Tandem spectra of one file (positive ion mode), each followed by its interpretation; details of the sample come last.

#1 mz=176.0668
{76.0396, 4%} (C2H6NO2+)
{97.0078, 6%}
{101.0346, 5%} (C3H5N2O2+)
{106.9921, 9%}
{112.0143, 18%} (C3H2N3O2+)
{125.0026, 26%}
{144.0405, 100%} (C4H6N3O3+)
{158.0031, 6%}
{176.0669, 16%} (C5H10N3O4+ precursor)
Call: Ion C5H10N3O4+, likely [M+H]+ of C5H9N3O4; structure open. (p = 0.84). Retention 0.5 min.
Structure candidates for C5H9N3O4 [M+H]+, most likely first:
methyl N-(N-methoxycarbonylcarbamimidoyl)carbamate, COC(=O)NC(=N)NC(=O)OC: 20%
methyl N-[(2-aminoacetyl)carbamoyl]carbamate, COC(=O)NC(=O)NC(=O)CN: 11%
none of these: 69%

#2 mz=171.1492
{79.0546, 2%} (C6H7+)
{82.0654, 2%} (C5H8N+)
{88.9527, 7%}
{96.0808, 13%} (C6H10N+)
{103.9396, 1%}
{106.9631, 1%}
{113.1074, 6%} (C6H13N2+)
{114.0914, 3%} (C6H12NO+)
{121.9500, 2%}
{126.9556, 4%}
{130.0167, 4%}
{136.1124, 2%} (C9H14N+)
{139.0728, 6%}
{144.9661, 3%}
{148.0283, 2%}
{153.1387, 7%} (C9H17N2+)
{154.1227, 17%} (C9H16NO+)
{171.1493, 100%} (C9H19N2O+ precursor)
Call: Ion C9H19N2O+, likely [M+H]+ of C9H18N2O; structure open. (p = 0.85). Retention 0.4 min.

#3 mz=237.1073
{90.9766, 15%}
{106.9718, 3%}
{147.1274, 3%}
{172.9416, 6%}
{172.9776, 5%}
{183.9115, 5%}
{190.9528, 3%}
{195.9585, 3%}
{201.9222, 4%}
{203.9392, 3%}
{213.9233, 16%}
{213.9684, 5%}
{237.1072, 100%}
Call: Ion formula C7H14N6NaO2+; adduct and structure open. Another ion of the same compound would help confirm this. Retention 0.5 min.

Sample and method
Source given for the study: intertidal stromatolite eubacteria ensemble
Acquired on: Q Exactive
Preparation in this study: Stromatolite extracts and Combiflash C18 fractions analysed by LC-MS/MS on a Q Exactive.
Sample: setting: intertidal pool
Title: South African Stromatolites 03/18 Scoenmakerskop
